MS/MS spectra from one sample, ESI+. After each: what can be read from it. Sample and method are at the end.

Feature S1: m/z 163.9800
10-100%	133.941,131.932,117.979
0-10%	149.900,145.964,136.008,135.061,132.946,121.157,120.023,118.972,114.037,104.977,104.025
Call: Reads as inorganic or metal-containing ion. A better scan would help confirm this. Observed at 0.8 min.

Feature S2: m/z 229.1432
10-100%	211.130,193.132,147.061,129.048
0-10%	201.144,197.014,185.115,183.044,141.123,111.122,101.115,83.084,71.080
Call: The ion is C12H21O4+. A better scan would help confirm this. Observed at 0.8 min.

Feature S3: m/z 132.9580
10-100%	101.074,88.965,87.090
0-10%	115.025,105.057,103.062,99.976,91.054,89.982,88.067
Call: Reads as inorganic or metal-containing ion. A better scan would help confirm this. Observed at 0.8 min.

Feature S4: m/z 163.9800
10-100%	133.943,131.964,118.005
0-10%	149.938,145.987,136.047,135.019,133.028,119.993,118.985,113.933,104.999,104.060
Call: Reads as inorganic or metal-containing ion. A better scan would help confirm this. Observed at 0.8 min.

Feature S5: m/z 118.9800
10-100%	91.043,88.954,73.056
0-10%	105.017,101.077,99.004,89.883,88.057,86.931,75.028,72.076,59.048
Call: Reads as inorganic or metal-containing ion. A better scan would help confirm this. Observed at 0.8 min.

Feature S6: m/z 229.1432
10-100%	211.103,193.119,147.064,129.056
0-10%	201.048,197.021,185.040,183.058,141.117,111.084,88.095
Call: The ion is C12H21O4+. A better scan would help confirm this. Some main peaks are unassigned, so the spectrum may be mixed. Observed at 0.8 min.

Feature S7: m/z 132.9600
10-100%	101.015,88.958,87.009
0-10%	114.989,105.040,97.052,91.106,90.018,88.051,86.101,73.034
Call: Reads as inorganic or metal-containing ion. A better scan would help confirm this. Observed at 0.8 min.

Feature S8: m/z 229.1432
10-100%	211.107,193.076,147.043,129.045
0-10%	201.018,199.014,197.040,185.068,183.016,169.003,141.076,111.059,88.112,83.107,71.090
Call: Tentative composition C12H21O4+. A better scan would help confirm this. Some main peaks are unassigned, so the spectrum may be mixed. Observed at 0.8 min.

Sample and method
Source: Homo sapiens
Acquired on: LTQ Orbitrap Velos (Thermo Scientific)
Material: maternal plasma
Dataset: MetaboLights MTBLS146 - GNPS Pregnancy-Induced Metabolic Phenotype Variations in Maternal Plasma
Tags: Homo sapiens
MassIVE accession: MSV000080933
